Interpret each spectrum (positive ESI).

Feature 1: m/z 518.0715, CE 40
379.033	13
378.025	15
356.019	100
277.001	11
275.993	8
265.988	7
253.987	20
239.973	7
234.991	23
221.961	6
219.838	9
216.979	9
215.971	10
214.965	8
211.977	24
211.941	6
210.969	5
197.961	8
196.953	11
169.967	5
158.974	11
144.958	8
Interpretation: Likely inorganic or metal-containing ion. Elutes at 4.8 min.

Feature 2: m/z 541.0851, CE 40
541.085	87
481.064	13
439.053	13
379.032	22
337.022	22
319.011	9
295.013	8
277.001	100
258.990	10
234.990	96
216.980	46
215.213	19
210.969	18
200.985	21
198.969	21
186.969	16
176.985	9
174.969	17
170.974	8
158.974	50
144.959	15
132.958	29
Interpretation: Losses from the precursor: C2H4O2 to 481.064, C6H10O5 to 379.032, C12H20O10 to 216.980. Candidate ion formulas, none certain: C18H22N4NaO12S+ (90% of fragment height). Elutes at 4.7 min.

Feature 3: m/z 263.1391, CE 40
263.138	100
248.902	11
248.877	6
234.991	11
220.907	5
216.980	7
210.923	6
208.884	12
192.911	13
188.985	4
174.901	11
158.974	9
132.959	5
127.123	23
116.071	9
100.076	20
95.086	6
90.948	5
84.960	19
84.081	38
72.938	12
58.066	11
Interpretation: Ion formula probably C14H19N2O3+. This spectrum alone may not be enough to confirm it. The spectrum may be mixed. Elutes at 4.7 min.

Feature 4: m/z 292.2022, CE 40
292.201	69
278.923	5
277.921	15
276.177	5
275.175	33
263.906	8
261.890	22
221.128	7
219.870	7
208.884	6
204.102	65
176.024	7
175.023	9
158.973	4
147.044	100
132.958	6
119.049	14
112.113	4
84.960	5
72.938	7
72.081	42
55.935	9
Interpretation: Losses from the precursor: NH3 to 275.175. Tentatively p-Coumaroyl spermidine, NCCCNCCCCNC(=O)C=Cc1ccc(O)cc1 (C16H25N3O2, [M+H]+). Likely class: Benzene and substituted derivatives. A better scan would help confirm this. Elutes at 4.7 min.
Possible structures for C16H25N3O2 [M+H]+ (probability): p-Coumaroyl spermidine, NCCCNCCCCNC(=O)C=Cc1ccc(O)cc1 0.62 | something else 0.38

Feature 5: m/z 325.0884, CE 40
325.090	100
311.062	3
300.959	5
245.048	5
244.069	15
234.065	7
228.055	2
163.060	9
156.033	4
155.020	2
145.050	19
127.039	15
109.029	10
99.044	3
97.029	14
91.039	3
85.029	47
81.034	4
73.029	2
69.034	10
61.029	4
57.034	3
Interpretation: Ion formula probably C13H18NaO8+. A better scan would help confirm this. The spectrum may be mixed. Elutes at 4.7 min.

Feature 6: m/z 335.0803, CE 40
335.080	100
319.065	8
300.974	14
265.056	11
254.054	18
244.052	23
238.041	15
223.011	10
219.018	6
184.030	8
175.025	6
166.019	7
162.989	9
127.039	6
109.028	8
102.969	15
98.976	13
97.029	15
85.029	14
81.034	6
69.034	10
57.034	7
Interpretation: By mass alone: 109.028 C6H5O2+, 97.029 C5H5O2+, 85.029 C4H5O2+, 81.034 C5H5O+, 69.034 C4H5O+, 57.034 C3H5O+. Elutes at 4.7 min.

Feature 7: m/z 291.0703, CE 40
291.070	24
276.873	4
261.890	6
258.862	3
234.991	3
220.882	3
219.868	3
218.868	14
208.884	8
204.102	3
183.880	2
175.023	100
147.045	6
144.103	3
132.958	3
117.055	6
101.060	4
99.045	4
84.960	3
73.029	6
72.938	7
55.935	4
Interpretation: By mass alone: 117.055 C5H9O3+, 73.029 C3H5O2+. Candidate ion formulas, none certain: C10H12N4NaO5+ (46% of fragment height). Elutes at 4.7 min.

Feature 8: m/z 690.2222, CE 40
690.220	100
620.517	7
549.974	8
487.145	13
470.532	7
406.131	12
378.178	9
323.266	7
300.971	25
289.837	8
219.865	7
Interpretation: Losses from the precursor: C8H13NO5 to 487.145. Ion formula C27H41NNaO18+; adduct and structure open. Another ion of the same compound would help confirm this. Elutes at 4.7 min.

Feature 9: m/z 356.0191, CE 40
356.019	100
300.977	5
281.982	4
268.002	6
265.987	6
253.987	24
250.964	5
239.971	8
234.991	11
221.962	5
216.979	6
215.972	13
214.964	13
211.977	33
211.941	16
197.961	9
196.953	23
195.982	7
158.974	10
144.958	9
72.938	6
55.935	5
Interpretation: Likely inorganic or metal-containing ion. Elutes at 4.7 min.

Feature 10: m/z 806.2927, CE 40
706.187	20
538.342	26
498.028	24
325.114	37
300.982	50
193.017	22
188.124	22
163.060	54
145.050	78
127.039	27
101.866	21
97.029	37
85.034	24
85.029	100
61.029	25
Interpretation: Peaks explained: 145.050 C6H9O4+, 85.029 C4H5O2+. Ion formula probably C31H52NO23+. Elutes at 4.7 min.

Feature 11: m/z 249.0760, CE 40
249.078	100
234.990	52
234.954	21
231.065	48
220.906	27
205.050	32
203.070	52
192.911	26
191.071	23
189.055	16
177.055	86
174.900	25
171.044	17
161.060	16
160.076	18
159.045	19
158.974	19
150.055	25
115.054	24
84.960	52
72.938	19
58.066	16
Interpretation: Losses from the precursor: H2O to 231.065, CH2O2 to 203.070. By mass alone: 115.054 C9H7+, 58.066 C3H8N+. The spectrum may be mixed. Elutes at 4.7 min.

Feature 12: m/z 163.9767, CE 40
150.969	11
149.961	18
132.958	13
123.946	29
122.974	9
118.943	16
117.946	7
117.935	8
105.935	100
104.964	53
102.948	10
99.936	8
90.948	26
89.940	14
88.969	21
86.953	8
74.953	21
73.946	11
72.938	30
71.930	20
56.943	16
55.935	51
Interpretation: Likely inorganic or metal-containing ion. Elutes at 4.7 min.

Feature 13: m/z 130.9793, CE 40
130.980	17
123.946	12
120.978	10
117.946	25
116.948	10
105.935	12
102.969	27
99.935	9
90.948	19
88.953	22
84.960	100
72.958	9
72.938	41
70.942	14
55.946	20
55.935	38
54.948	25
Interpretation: Likely inorganic or metal-containing ion. The spectrum may be mixed. Elutes at 4.7 min.

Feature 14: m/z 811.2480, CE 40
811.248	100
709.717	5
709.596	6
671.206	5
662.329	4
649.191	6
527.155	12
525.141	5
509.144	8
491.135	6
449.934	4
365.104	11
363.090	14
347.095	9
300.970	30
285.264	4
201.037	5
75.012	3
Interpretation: Ion formula probably C31H48NaO23+. Another ion of the same compound would help confirm this. Elutes at 4.7 min.

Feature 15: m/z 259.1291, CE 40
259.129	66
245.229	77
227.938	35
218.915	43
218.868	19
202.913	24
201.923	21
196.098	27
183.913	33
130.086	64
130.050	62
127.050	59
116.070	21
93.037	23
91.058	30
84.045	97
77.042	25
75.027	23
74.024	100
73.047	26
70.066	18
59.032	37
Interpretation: Losses from the precursor: C5H7NO3 to 130.086. Main product ions: 130.086 C6H12NO2+, 84.045 C4H6NO+, 74.024 C2H4NO2+. Ion C11H19N2O5+, likely [M+H]+ of C11H18N2O5; structure open. The spectrum may be mixed. Elutes at 4.7 min.

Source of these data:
Organism: Triticum aestivum
MS platform: Thermo Q Exactive HF-X Orbitrap
Sample metadata: strain: Zhengmai 7698; method: positive polarity, C18; extract: 80% methanol; material: grain; chromatography: Reversed phase; Thermo Hypersil GOLD C18 (100 x 2.1mm, 1.9um); cultivar: ZM7698
Study: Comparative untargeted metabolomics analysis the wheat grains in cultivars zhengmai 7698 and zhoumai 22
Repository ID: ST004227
